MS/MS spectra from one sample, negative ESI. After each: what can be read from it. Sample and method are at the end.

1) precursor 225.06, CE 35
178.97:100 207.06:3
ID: Best ion formula, uncertain: C7H13O8-. This scan alone may not settle the call. Eluted at 29.0 min.

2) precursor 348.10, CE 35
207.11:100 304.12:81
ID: [M-H]- of C16H19N3O4S; a weak lead is Ampicillin, CC1(C)SC2C(NC(=O)C(N)c3ccccc3)C(=O)N2C1C(=O)O or something close to it. This scan alone may not settle the call. (p = 0.68). Eluted at 29.0 min.
Structure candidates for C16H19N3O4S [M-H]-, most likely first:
Ampicillin, CC1(C)SC2C(NC(=O)C(N)c3ccccc3)C(=O)N2C1C(=O)O (0.68)
Penicillin T, CC1(C)SC2C(NC(=O)Cc3ccc(N)cc3)C(=O)N2C1C(=O)O (0.03)
other (0.29)

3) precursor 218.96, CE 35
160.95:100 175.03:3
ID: Best ion formula, uncertain: C8H5Cl2O3-. Eluted at 29.0 min.

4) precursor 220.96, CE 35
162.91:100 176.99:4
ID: Best ion formula, uncertain: C8H5Cl2O3-. What was isolated is the M+2 isotope of that ion. Eluted at 29.0 min.

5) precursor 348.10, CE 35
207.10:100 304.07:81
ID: [M-H]- of C16H19N3O4S; a weak lead is Ampicillin, CC1(C)SC2C(NC(=O)C(N)c3ccccc3)C(=O)N2C1C(=O)O or something close to it. This scan alone may not settle the call. (p = 0.68). Eluted at 29.1 min.
Structure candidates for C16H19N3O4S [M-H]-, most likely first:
Ampicillin, CC1(C)SC2C(NC(=O)C(N)c3ccccc3)C(=O)N2C1C(=O)O (0.68)
Penicillin T, CC1(C)SC2C(NC(=O)Cc3ccc(N)cc3)C(=O)N2C1C(=O)O (0.03)
other (0.29)

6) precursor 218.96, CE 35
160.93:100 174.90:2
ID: Ion formula C8H5Cl2O3-; adduct and structure open. This scan alone may not settle the call. Eluted at 29.1 min.

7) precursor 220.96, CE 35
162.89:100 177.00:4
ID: Best ion formula, uncertain: C8H5Cl2O3-. What was isolated is the M+2 isotope of that ion. Eluted at 29.1 min.

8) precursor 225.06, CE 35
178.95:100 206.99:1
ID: Best ion formula, uncertain: C7H13O8-. This scan alone may not settle the call. Eluted at 29.1 min.

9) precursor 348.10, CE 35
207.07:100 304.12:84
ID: Best ion formula, uncertain: C16H18N3O4S-. This scan alone may not settle the call. Eluted at 29.1 min.

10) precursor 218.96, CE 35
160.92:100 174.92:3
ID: Ion formula C8H5Cl2O3-; adduct and structure open. This scan alone may not settle the call. Eluted at 29.1 min.

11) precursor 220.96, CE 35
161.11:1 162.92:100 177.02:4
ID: Best ion formula, uncertain: C8H5Cl2O3-. What was isolated is the M+2 isotope of that ion. Eluted at 29.1 min.

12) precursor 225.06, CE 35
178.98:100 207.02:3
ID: Best ion formula, uncertain: C7H13O8-. Eluted at 29.1 min.

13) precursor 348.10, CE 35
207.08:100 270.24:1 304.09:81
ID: [M-H]- of C16H19N3O4S; a weak lead is Ampicillin, CC1(C)SC2C(NC(=O)C(N)c3ccccc3)C(=O)N2C1C(=O)O or something close to it. This scan alone may not settle the call. (p = 0.68). Eluted at 29.1 min.
Structure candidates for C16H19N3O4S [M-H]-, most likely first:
Ampicillin, CC1(C)SC2C(NC(=O)C(N)c3ccccc3)C(=O)N2C1C(=O)O (0.68)
Penicillin T, CC1(C)SC2C(NC(=O)Cc3ccc(N)cc3)C(=O)N2C1C(=O)O (0.03)
other (0.29)

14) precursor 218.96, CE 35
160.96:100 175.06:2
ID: Ion formula C8H5Cl2O3-; adduct and structure open. This scan alone may not settle the call. Eluted at 29.1 min.

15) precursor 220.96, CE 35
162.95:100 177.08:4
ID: Ion formula C8H5Cl2O3-; adduct and structure open. What was isolated is the M+2 isotope of that ion. Eluted at 29.1 min.

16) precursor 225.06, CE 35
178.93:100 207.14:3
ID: Best ion formula, uncertain: C7H13O8-. This scan alone may not settle the call. Eluted at 29.1 min.

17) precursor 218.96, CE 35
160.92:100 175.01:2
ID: Best ion formula, uncertain: C8H5Cl2O3-. This scan alone may not settle the call. Eluted at 29.2 min.

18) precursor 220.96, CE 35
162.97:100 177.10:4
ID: Best ion formula, uncertain: C8H5Cl2O3-. What was isolated is the M+2 isotope of that ion. Eluted at 29.2 min.

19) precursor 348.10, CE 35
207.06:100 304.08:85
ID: [M-H]- of C16H19N3O4S; a weak lead is Ampicillin, CC1(C)SC2C(NC(=O)C(N)c3ccccc3)C(=O)N2C1C(=O)O or something close to it. This scan alone may not settle the call. (p = 0.68). Eluted at 29.2 min.
Structure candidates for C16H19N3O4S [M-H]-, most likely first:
Ampicillin, CC1(C)SC2C(NC(=O)C(N)c3ccccc3)C(=O)N2C1C(=O)O (0.68)
Penicillin T, CC1(C)SC2C(NC(=O)Cc3ccc(N)cc3)C(=O)N2C1C(=O)O (0.03)
other (0.29)

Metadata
Listed for the study as a whole: Jatropha curcas, blank sample
Acquired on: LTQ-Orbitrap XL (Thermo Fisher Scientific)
Sample: isolate: KDRI2022_SE15_JC0004; dev stage: stage 4; tissue: fruit; organism: Jatropha curcas
Study: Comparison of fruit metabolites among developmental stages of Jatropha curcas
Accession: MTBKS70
